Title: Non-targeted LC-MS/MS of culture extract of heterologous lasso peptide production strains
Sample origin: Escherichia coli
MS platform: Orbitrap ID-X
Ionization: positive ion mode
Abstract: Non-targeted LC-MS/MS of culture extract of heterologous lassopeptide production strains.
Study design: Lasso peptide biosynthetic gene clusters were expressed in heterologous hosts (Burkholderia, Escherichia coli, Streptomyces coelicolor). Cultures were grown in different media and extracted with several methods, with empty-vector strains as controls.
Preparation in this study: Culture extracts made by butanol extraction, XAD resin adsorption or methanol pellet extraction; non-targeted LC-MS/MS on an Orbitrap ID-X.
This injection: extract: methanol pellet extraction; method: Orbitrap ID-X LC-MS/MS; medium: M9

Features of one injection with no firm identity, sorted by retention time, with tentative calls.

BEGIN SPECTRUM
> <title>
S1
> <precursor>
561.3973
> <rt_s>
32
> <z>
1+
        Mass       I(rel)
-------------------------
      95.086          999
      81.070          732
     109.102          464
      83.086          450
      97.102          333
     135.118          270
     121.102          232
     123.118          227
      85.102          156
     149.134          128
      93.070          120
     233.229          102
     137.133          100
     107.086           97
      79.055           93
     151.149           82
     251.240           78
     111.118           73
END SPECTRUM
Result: Fragments with one fitting formula: 95.086 C7H11+, 93.070 C7H9+, 85.102 C6H13+, 83.086 C6H11+, 81.070 C6H9+, 79.055 C6H7+.

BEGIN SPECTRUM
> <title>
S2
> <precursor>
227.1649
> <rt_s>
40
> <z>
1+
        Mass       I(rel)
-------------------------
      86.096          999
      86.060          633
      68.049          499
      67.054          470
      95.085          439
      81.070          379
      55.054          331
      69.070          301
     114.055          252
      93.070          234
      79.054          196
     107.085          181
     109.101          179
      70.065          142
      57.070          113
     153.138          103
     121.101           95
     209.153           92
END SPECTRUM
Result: Fragments with one fitting formula: 121.101 C9H13+, 109.101 C8H13+, 107.085 C8H11+, 95.085 C7H11+, 93.070 C7H9+, 81.070 C6H9+, 79.054 C6H7+, 69.070 C5H9+, 67.054 C5H7+, 57.070 C4H9+, 55.054 C4H7+.

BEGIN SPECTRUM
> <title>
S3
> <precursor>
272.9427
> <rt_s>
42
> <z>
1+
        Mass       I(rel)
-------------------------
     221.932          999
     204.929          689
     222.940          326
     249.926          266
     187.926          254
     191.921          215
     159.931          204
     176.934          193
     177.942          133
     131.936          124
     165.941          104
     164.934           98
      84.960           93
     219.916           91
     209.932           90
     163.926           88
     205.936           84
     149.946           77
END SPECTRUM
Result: Likely inorganic or metal-containing ion.

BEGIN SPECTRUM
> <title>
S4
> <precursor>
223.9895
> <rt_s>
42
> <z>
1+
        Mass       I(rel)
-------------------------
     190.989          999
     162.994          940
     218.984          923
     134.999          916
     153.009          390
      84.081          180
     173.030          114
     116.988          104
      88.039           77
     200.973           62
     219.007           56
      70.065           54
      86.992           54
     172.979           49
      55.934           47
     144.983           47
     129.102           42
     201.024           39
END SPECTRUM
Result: No annotation.

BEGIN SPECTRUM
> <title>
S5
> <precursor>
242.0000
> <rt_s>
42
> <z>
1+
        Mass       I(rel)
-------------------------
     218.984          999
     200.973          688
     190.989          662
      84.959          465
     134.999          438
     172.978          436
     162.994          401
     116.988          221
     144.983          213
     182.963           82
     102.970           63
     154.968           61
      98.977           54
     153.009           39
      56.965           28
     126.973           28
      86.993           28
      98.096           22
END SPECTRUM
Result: Tentative composition C13H5ClNO2+. This ion alone may not settle the call.

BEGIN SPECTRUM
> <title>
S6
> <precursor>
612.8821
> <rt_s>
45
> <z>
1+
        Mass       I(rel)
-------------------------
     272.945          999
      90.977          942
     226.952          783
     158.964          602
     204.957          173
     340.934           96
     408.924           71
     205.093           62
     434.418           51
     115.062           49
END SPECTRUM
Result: Likely inorganic or metal-containing ion.

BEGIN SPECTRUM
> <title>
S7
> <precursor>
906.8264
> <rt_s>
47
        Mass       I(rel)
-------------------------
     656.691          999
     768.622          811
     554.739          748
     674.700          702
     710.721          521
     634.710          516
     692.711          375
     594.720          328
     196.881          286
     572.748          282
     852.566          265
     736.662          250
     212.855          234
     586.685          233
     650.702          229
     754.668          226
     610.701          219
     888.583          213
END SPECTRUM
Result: Likely salt cluster ion: C13H13O26Na14+. A better scan would help confirm this.

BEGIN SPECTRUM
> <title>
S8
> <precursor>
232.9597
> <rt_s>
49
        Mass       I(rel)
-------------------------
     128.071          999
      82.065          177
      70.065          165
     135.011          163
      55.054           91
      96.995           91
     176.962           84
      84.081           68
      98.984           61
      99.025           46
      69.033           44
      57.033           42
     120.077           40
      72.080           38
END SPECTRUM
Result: Unassigned.

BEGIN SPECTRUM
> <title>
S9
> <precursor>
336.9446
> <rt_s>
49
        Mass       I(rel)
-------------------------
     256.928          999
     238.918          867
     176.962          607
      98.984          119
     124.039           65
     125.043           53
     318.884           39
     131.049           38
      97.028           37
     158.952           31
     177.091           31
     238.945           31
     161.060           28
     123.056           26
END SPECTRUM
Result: Likely inorganic or metal-containing ion.

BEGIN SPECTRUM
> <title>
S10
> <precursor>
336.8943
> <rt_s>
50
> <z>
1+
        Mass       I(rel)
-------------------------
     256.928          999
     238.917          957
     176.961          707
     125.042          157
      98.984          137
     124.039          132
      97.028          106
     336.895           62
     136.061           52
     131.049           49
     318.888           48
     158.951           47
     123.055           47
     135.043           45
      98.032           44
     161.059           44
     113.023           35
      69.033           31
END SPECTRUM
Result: Likely inorganic or metal-containing ion.

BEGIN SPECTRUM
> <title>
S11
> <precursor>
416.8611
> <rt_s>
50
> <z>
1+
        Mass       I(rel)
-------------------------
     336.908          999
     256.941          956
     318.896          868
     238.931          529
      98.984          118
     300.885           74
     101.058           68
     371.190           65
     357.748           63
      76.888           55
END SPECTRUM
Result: Likely inorganic or metal-containing ion.

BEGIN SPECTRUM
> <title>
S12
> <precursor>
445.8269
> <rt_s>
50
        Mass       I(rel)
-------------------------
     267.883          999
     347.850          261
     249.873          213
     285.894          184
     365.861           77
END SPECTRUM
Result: Likely inorganic or metal-containing ion.

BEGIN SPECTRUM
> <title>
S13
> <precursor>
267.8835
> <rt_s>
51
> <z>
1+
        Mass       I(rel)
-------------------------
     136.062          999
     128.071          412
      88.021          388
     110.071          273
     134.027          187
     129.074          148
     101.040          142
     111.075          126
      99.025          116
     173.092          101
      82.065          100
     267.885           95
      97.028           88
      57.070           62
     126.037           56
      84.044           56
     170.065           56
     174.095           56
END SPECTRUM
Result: Fragments with one fitting formula: 57.070 C4H9+.

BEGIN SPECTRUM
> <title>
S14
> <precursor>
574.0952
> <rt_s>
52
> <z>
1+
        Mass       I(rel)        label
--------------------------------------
     136.062          999    C5H6N5+
     348.070          135 C10H15N5O7P+
      97.028          114    C5H5O2+
     428.037          106 C10H16N5O10P2+
     232.083           50 C10H10N5O2+
END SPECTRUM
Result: Ion C16H26N5O14P2+, likely [M+H]+ of C16H25N5O14P2; structure open.
Possible structures for C16H25N5O14P2 [M+H]+ (probability): CC1OC(OP(=O)(O)OP(=O)(O)OCC2OC(n3cnc4c(N)ncnc43)C(O)C2O)C(O)C(O)C1O 17%; CC(OP(=O)(OCC1OC(n2cnc3c(N)ncnc32)C(O)C1O)OP(=O)(O)O)C(O)C(O)C(O)C=O 4%; not listed 79%

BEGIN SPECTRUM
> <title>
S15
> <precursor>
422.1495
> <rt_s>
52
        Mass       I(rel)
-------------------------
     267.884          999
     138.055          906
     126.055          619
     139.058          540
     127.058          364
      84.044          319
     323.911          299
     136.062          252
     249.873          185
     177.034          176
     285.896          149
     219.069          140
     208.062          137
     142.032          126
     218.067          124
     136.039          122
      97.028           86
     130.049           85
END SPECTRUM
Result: Precursor loses C8H13NO5 to 219.069. Fragments with one fitting formula: 138.055 C7H8NO2+, 136.062 C5H6N5+, 130.049 C5H8NO3+, 126.055 C6H8NO2+, 97.028 C5H5O2+, 84.044 C4H6NO+. Commonly read as 136.062 (protonated adenine), 84.044 (glutamate or glutamine fragment), though other structures fit.

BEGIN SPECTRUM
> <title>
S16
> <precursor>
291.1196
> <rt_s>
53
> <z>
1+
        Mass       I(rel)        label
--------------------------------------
      58.065          999     C3H8N+
      59.068          370
      84.044          105    C4H6NO+
     162.096           55
      85.048           53
     161.093           50 C6H13N2O3+
     130.050           27
     216.107           25
END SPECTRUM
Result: Tentative composition C11H19N2O7+. A better scan would help confirm this.

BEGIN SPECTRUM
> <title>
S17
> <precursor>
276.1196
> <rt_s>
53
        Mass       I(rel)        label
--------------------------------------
     138.055          999   C7H8NO2+
      84.044          614    C4H6NO+
     147.077          242 C5H11N2O3+
      96.044          229    C5H6NO+
     144.066          191  C6H10NO3+
     126.055          182   C6H8NO2+
     130.050          176   C5H8NO3+
      98.060          155    C5H8NO+
     201.087           92 C8H13N2O4+ (loss of C2H5NO2)
      76.021           87
     110.060           74    C6H8NO+
      80.049           72     C5H6N+
      68.049           55     C4H6N+
     156.066           55  C7H10NO3+
      70.065           51     C4H8N+
     114.055           46   C5H8NO2+
     109.028           46    C6H5O2+
      97.028           43    C5H5O2+
END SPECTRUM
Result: Tentative composition C10H18N3O6+.

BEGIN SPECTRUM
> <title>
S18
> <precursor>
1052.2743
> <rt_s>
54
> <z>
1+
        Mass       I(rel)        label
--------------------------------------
     463.204          999
     648.271          651
     191.103          566 C7H15N2O4+
     320.146          473
     128.070          214  C6H10NO2+
     173.092          207 C7H13N2O3+
     257.113          134
     138.055          101   C7H8NO2+
     302.136           98
     301.140           75
     329.135           41
     239.103           35
     186.076           32
     174.076           32
     144.065           25
     391.182           22
     116.070           21
     445.194           21
END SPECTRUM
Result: Tentatively CC(=O)NC1C(OP(=O)(O)OP(=O)(O)OCC2OC(n3ccc(O)nc3=O)C(O)C2O)OC(CO)C(O)C1OC(C)C(=O)NC(C)C(=O)NC(CCC(=O)NC(CCCC(N)C(=O)O)C(=O)O)C(=O)O or a related isomer (C35H55N7O26P2, [M+H]+). Class: Organooxygen compounds.
Possible structures for C35H55N7O26P2 [M+H]+ (probability): CC(=O)NC1C(OP(=O)(O)OP(=O)(O)OCC2OC(n3ccc(O)nc3=O)C(O)C2O)OC(CO)C(O)C1OC(C)C(=O)NC(C)C(=O)NC(CCC(=O)NC(CCCC(N)C(=O)O)C(=O)O)C(=O)O 40%; not listed 60%

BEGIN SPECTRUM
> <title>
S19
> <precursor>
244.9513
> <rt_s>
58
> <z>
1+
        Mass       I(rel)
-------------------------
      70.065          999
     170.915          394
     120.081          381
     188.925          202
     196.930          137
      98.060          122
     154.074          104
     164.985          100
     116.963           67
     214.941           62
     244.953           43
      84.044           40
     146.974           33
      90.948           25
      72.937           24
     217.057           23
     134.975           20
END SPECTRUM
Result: Precursor loses HPO3 to 164.985.

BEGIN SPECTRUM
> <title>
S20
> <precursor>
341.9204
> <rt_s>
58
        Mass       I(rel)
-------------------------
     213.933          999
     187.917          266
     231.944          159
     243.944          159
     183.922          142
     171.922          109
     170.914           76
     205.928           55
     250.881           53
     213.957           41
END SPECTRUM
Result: Likely inorganic or metal-containing ion.

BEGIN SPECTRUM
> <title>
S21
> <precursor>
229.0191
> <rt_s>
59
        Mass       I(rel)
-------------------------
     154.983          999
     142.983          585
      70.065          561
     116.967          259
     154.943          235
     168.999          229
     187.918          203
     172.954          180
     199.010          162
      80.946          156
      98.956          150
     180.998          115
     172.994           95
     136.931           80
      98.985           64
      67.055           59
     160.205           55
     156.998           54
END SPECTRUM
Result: Precursor loses C2H4O2 to 168.999.

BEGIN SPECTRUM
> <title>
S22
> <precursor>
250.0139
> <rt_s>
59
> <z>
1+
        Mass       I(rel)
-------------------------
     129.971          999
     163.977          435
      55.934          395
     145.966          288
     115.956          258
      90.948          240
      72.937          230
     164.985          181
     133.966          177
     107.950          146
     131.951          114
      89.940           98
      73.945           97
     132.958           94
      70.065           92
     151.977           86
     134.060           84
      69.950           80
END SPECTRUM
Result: Likely inorganic or metal-containing ion.

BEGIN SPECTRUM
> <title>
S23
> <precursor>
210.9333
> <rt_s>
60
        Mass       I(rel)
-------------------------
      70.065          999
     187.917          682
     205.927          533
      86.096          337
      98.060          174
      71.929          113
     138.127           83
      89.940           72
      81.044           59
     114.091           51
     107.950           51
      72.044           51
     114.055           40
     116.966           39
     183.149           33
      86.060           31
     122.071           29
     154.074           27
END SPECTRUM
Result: No confident match or formula.

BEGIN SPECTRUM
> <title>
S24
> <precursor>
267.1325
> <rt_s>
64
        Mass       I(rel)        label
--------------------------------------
     122.072          999   C8H10O+•
      81.045          617    C4H5N2+
     123.080          366    C8H11O+
     124.088          287
     128.071          205  C6H10NO2+
     139.099          130
     209.141          107
     173.094           76 C10H14NaO+ (loss of CH6N2O3)
     239.153           75
     237.137           66
      82.066           59     C5H8N+
     110.072           56
     210.984           49
     101.060           47    C5H9O2+
     100.076           47   C5H10NO+
      55.055           42      C4H7+
      88.076           41   C4H10NO+
      95.086           32
END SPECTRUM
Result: Tentative composition C11H20N2NaO4+. This ion alone may not settle the call.

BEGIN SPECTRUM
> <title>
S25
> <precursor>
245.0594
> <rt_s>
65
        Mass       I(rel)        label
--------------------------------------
      70.065          999     C4H8N+
      84.045          201    C4H6NO+
     120.082          130    C8H10N+
     142.033           81
      88.040           62   C3H6NO2+
      84.081           49    C5H10N+
     115.087           44  C5H11N2O+
     134.046           44
      98.060           39
      80.050           35
      71.069           34
     154.075           33
      74.024           27
      86.097           21
END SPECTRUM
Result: Ion C9H13N2O4S+, likely [M+H]+ of C9H12N2O4S; structure open. Class: Carboxylic acids and derivatives.
Possible structures for C9H12N2O4S [M+H]+ (probability): Pidotimod, O=C(O)C1CSCN1C(=O)C1CCC(O)=N1 10%; not listed 90%
